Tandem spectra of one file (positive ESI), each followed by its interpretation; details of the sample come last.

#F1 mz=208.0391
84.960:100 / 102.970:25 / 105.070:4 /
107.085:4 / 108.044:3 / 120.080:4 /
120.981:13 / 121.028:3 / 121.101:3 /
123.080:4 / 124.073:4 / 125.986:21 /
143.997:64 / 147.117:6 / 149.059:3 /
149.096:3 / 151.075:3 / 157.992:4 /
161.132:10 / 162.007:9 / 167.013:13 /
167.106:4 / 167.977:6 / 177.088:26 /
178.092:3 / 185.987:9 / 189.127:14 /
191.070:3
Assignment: Unassigned. Retention 4.0 min.

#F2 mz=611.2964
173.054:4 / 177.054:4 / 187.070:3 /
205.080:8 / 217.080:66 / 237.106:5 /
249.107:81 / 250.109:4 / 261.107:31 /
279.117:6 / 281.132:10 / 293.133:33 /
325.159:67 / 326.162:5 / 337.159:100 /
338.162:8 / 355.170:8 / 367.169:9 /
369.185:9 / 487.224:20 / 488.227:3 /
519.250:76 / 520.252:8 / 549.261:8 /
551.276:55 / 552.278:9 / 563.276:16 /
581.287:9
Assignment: Losses from the precursor: C2H4O2 to 551.276. Retention 4.1 min.

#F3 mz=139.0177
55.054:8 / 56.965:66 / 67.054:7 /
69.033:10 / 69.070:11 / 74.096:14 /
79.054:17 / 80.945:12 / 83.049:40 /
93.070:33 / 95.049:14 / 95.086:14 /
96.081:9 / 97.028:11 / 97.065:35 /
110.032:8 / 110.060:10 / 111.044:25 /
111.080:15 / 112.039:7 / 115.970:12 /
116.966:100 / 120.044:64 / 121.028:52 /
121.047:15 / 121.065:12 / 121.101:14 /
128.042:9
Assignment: Reads as calcium adduct ion (CaC4H7N2O+). This scan alone may not settle the call. Confidence 0.77. Retention 3.9 min.

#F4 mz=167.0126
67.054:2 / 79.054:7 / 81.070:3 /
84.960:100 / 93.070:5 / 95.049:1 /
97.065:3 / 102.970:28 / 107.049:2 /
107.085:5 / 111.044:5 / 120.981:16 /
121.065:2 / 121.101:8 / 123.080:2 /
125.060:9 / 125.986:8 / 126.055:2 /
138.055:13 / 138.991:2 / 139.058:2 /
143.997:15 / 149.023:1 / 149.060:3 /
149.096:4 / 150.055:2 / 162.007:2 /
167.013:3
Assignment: Reads as inorganic or metal-containing ion. Confidence 0.80. Retention 4.1 min.

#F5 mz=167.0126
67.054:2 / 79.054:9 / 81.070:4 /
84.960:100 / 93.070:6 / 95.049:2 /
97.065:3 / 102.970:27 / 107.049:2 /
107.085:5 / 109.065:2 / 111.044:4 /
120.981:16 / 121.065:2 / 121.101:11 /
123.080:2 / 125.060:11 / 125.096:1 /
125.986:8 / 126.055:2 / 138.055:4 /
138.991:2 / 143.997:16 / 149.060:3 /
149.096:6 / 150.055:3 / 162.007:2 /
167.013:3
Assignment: Reads as inorganic or metal-containing ion. Confidence 0.80. Retention 4.3 min.

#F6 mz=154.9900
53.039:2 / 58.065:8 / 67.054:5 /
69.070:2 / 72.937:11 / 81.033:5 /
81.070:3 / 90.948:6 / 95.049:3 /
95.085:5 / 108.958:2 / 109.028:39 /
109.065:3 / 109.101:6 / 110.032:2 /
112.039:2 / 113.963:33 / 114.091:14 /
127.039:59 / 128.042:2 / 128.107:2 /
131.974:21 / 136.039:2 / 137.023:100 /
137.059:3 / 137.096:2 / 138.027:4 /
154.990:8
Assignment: Reads as iron adduct ion (FeC4H7N2O+). This scan alone may not settle the call. Confidence 0.91. Retention 4.1 min.

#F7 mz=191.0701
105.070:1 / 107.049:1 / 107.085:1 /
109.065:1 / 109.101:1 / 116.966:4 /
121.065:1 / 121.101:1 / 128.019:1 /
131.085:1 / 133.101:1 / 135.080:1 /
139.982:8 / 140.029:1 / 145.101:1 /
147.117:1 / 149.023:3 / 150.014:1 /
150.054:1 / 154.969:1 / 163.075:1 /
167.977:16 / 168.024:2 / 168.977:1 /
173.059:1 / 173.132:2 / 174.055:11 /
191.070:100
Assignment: Ion formula C11H11O3+; adduct and structure open. This scan alone may not settle the call. Retention 4.1 min.

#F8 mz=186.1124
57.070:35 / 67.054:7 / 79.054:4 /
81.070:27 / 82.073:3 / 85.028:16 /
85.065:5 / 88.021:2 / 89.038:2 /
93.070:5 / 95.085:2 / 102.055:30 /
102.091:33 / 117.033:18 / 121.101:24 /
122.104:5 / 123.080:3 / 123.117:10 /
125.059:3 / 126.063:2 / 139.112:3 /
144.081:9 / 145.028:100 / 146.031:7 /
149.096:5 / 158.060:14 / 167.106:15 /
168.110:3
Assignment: C9H16NO3+; most likely C9H15NO3 as [M+H]+. No structure assigned. Retention 4.0 min.

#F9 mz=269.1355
55.029:2 / 163.072:94 [C8H12NaO2+] / 164.077:3 /
177.088:100 [C9H14NaO2+ loss of C3H8O3] / 178.092:4 / 207.098:19 [C10H16NaO3+ loss of C2H6O2] /
208.102:1 / 227.175:1 / 239.125:1
Assignment: Tentative composition C12H22NaO5+. Another ion of the same compound would help confirm this. Confidence 0.87. Retention 3.8 min.

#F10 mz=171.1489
55.054:4 [C4H7+] / 57.070:3 [C4H9+] / 69.070:3 [C5H9+] /
72.044:32 [C3H6NO+ loss of C6H13N] / 81.070:3 [C6H9+ loss of C3H10N2O] / 83.085:10 [C6H11+ loss of C3H8N2O] /
88.952:4 / 89.071:61 [C3H9N2O+ loss of C6H10] / 89.940:5 /
97.007:6 / 102.018:2 / 107.085:3 [C8H11+ loss of CH8N2O] /
107.950:6 / 109.101:5 [C8H13+ loss of CH6N2O] / 111.044:3 /
111.080:2 / 120.023:4 / 125.096:3 [C8H13O+ loss of CH6N2] /
125.961:9 / 129.070:4 / 130.008:5 /
130.050:3 / 130.966:18 / 143.085:3 /
148.018:14 / 148.977:48 / 153.091:4 /
171.149:100 [C9H19N2O+ precursor]
Assignment: Tentatively 3-Cyclohexyl-1,1-dimethylurea, CN(C)C(=O)NC1CCCCC1 (C9H18N2O, [M+H]+). Confidence 0.58. Retention 4.2 min.
Candidates for C9H18N2O [M+H]+, with the chance of each: 3-Cyclohexyl-1,1-dimethylurea, CN(C)C(=O)NC1CCCCC1, p=58% | none of these, p=42%

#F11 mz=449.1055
146.034:37 [C7H7NaO2+•] / 147.044:3 / 161.057:6 [C8H10NaO2+] /
163.072:2 / 175.036:7 [C8H8NaO3+] / 177.089:3 /
187.073:5 [C10H12NaO2+] / 194.090:4 / 203.067:22 [C10H12NaO3+] /
204.075:100 [C10H13NaO3+•] / 205.079:8 / 206.090:3 /
222.086:2 / 224.100:22 / 236.065:6 /
245.101:5 [C11H17O6+] / 268.019:14 [C10H13NaO3S2+•] / 269.027:20 [C10H14NaO3S2+] /
336.003:8 / 345.016:4 / 385.159:2 /
392.065:33 / 393.069:12 / 404.212:2 /
417.181:2 / 419.225:5 / 431.227:8 /
449.104:77 [C20H26NaO6S2+ precursor]
Assignment: Tentative composition C20H26NaO6S2+. This scan alone may not settle the call. Confidence 0.72. Retention 4.3 min.

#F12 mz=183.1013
55.054:3 [C4H7+] / 57.070:3 [C4H9+] / 67.054:3 [C5H7+] /
72.081:8 / 72.937:2 / 83.049:3 [C5H7O+] /
93.070:3 [C7H9+ loss of C3H6O3] / 95.049:5 [C6H7O+ loss of C4H8O2] / 95.085:3 [C7H11+ loss of C3H4O3] /
100.076:6 / 109.101:2 [C8H13+ loss of C2H2O3] / 111.044:8 [C6H7O2+ loss of C4H8O] /
113.963:13 / 119.085:3 [C9H11+ loss of CH2O2 + H2O] / 123.044:14 [C7H7O2+ loss of C3H8O] /
123.080:4 [C8H11O+ loss of C2H4O2] / 125.059:10 [C7H9O2+ loss of C3H6O] / 131.974:8 /
137.096:3 [C9H13O+ loss of CH2O2] / 139.075:13 [C8H11O2+ loss of C2H4O] / 141.054:4 [C7H9O3+ loss of C3H6] /
141.958:3 / 142.086:2 / 159.969:5 /
165.091:11 [C10H13O2+ loss of H2O] / 166.085:3 / 167.070:8 [C9H11O3+ loss of CH4] /
183.101:100 [C10H15O3+ precursor]
Assignment: C10H15O3+; most likely C10H14O3 as [M+H]+. No structure assigned. Confidence 0.87. Retention 4.2 min.

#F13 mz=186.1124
57.070:100 [C4H9+] / 67.054:21 [C5H7+] / 79.054:12 [C6H7+] /
81.070:69 [C6H9+] / 82.073:7 / 85.028:45 [C4H5O2+] /
85.065:12 [C5H9O+] / 88.021:5 / 93.070:15 [C7H9+ loss of C2H7NO3] /
95.085:7 [C7H11+ loss of C2H5NO3] / 97.065:3 / 102.055:81 [C4H8NO2+ loss of C5H8O] /
102.091:88 [C5H12NO+ loss of C4H4O2] / 107.085:5 [C8H11+ loss of CH5NO3] / 121.101:69 /
122.104:14 / 123.080:7 [C8H11O+ loss of CH5NO2] / 123.117:23 /
124.120:4 / 125.059:9 [C7H9O2+ loss of C2H7NO] / 126.063:4 /
131.085:5 / 139.111:7 / 140.079:5 /
145.028:9 / 149.096:14 / 167.106:41 /
168.110:11
Assignment: C9H16NO3+; most likely C9H15NO3 as [M+H]+. No structure assigned. Confidence 0.82. Retention 3.8 min.
Candidates for C9H15NO3 [M+H]+, with the chance of each: CC(=O)CC(=O)NC(=O)CC(C)C (in silico), p=7% | 2-methyl-N-(3-oxobutanoyl)butanamide, CCC(C)C(=O)NC(=O)CC(C)=O, p=6% | N-(3-oxobutanoyl)pentanamide, CCCCC(=O)NC(=O)CC(C)=O, p=4% | none of these, p=83%

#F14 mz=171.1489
55.054:3 [C4H7+] / 57.070:3 [C4H9+] / 67.054:3 [C5H7+] /
69.070:3 [C5H9+] / 72.044:34 [C3H6NO+ loss of C6H13N] / 81.070:2 /
83.085:10 [C6H11+ loss of C3H8N2O] / 88.953:3 / 89.071:60 [C3H9N2O+ loss of C6H10] /
89.940:5 / 97.007:6 / 102.018:2 /
107.085:2 / 107.950:6 / 109.101:5 [C8H13+ loss of CH6N2O] /
111.044:3 / 111.080:3 [C7H11O+ loss of C2H8N2] / 120.023:4 /
125.059:3 / 125.096:3 [C8H13O+ loss of CH6N2] / 125.961:10 /
130.008:6 / 130.050:2 / 130.966:17 /
148.018:14 / 148.977:55 / 153.090:3 /
171.149:100 [C9H19N2O+ precursor]
Assignment: Tentatively 3-Cyclohexyl-1,1-dimethylurea, CN(C)C(=O)NC1CCCCC1 (C9H18N2O, [M+H]+). Confidence 0.58. Retention 4.1 min.
Candidates for C9H18N2O [M+H]+, with the chance of each: 3-Cyclohexyl-1,1-dimethylurea, CN(C)C(=O)NC1CCCCC1, p=58% | none of these, p=42%

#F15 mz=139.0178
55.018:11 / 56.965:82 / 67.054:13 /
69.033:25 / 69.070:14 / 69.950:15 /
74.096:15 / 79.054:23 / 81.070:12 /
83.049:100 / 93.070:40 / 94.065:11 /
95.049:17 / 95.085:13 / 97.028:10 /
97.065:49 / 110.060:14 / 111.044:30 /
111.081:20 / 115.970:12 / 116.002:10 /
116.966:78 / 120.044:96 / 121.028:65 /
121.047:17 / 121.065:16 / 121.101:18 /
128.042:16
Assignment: Reads as calcium adduct ion (CaC4H7N2O+). This scan alone may not settle the call. Confidence 0.77. Retention 4.3 min.

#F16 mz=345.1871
153.088:2 / 163.072:54 / 164.077:2 /
165.088:2 / 177.088:100 / 178.092:4 /
195.099:2 / 207.098:59 / 208.102:3 /
239.125:9 [C11H20NaO4+] / 253.140:4 / 269.135:5 [C12H22NaO5+ loss of C3H8O2] /
283.151:3
Assignment: Tentative composition C15H30NaO7+. Another ion of the same compound would help confirm this. Confidence 0.61. Retention 3.8 min.

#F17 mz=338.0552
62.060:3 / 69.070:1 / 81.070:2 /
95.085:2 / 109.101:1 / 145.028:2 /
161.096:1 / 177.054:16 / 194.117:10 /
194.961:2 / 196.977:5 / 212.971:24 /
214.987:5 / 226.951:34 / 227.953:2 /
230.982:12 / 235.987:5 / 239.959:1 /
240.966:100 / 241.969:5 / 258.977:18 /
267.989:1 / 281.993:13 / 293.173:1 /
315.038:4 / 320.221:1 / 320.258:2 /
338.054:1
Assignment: Reads as inorganic or metal-containing ion. Confidence 0.80. Retention 4.1 min.

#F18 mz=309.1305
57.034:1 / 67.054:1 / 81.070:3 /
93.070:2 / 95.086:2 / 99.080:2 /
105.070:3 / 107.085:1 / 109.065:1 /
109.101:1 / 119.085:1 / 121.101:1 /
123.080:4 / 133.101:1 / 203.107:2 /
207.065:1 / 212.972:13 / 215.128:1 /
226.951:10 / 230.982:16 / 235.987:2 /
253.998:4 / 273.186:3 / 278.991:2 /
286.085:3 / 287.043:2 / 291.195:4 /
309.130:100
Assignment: Tentative composition C14H22NaO6+. This scan alone may not settle the call. Retention 4.3 min.

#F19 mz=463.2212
123.055:17 [C6H7N2O+] / 124.059:1 / 136.063:3 [C7H8N2O+•] /
147.044:1 / 147.080:2 [C10H11O+] / 149.096:1 /
163.074:1 / 165.090:1 / 167.058:1 /
173.096:1 [C12H13O+] / 177.088:1 / 179.081:3 [C9H11N2O2+] /
180.089:1 / 191.106:30 [C12H15O2+] / 192.109:2 /
445.294:1 / 463.223:100 [C27H31N2O5+ precursor]
Assignment: Tentative composition C27H31N2O5+. Another ion of the same compound would help confirm this. Confidence 0.85. Retention 4.1 min.

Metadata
MS platform: Q Exactive
Study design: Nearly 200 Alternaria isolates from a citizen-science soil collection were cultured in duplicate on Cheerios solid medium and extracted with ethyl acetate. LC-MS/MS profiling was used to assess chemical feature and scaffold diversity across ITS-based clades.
Sample metadata: time: 3 weeks; material: fungal culture extract; run type: medium control; extract: ethyl acetate; method: C18 reverse phase, positive ESI, Q Exactive
Title: Chemical and Genetic Fungal Diversity
Tags: LCMS, ALTERNARIA
Repository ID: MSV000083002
